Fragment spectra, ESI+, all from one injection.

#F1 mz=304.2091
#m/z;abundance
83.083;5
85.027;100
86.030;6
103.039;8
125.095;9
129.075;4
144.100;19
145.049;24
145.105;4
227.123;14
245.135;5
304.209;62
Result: Likely the lipid CAR 8:0;O (C15H29NO5, [M+H]+). RT = 227 s.
Peak assignments: 304.209 precursor | 245.135 C12H21O5+ (C3H9N lost) | 145.049 C6H9O4+ (C9H21NO lost) | 144.100 C7H14NO2+ (C8H16O3 lost) | 125.095 C8H13O+ (C7H17NO4 lost) | 103.039 C4H7O3+ | 85.027 C4H5O2+

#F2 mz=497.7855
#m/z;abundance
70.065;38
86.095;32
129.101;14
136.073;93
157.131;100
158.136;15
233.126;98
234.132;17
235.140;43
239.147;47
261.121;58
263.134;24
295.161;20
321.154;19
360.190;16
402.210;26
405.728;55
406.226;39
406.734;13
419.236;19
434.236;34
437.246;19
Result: Low-mass fragments fit 86.095 C5H12N+, 70.065 C4H8N+. RT = 252 s

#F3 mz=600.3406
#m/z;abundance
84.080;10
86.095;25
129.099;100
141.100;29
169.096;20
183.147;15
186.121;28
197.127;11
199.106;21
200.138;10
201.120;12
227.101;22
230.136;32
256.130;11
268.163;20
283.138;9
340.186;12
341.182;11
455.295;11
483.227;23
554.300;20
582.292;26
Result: Neutral losses: C2H6O to 554.300. Low-mass fragments fit 86.095 C5H12N+, 84.080 C5H10N+. RT = 241 s

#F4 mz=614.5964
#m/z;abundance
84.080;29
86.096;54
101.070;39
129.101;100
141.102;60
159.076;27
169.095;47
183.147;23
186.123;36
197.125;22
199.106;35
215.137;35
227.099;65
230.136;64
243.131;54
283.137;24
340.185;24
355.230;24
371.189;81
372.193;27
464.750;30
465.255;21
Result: Low-mass fragments fit 101.070 C4H9N2O+, 86.096 C5H12N+, 84.080 C5H10N+. RT = 239 s

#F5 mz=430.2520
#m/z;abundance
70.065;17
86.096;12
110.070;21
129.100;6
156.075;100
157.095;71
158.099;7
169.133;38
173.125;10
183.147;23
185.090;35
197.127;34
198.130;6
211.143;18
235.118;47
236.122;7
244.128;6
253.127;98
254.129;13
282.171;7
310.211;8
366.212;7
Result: Low-mass fragments fit 86.096 C5H12N+, 70.065 C4H8N+. RT = 229 s

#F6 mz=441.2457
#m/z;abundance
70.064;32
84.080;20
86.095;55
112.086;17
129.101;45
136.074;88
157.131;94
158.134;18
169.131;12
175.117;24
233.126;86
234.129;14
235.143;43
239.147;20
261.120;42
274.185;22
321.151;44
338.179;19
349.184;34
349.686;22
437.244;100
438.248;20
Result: Low-mass fragments fit 86.095 C5H12N+, 84.080 C5H10N+, 70.064 C4H8N+. RT = 225 s

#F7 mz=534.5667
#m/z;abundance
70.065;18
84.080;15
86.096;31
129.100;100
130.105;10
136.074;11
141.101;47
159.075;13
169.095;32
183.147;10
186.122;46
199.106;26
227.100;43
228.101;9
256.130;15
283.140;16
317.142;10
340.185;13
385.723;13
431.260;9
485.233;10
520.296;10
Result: Low-mass fragments fit 86.096 C5H12N+, 84.080 C5H10N+, 70.065 C4H8N+. RT = 244 s

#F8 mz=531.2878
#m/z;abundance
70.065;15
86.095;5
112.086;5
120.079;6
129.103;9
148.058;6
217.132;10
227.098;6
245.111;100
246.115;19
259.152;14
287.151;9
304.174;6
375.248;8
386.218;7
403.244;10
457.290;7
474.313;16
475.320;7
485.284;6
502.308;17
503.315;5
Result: Low-mass fragments fit 129.103 C6H13N2O+, 70.065 C4H8N+. RT = 249 s

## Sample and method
Source given for the study: food metagenome
Instrument: maXis
Material: food
Extract: ethanol-water
Method: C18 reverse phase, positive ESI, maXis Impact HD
Data set: GFOP - Food - Plate1-26;28
MassIVE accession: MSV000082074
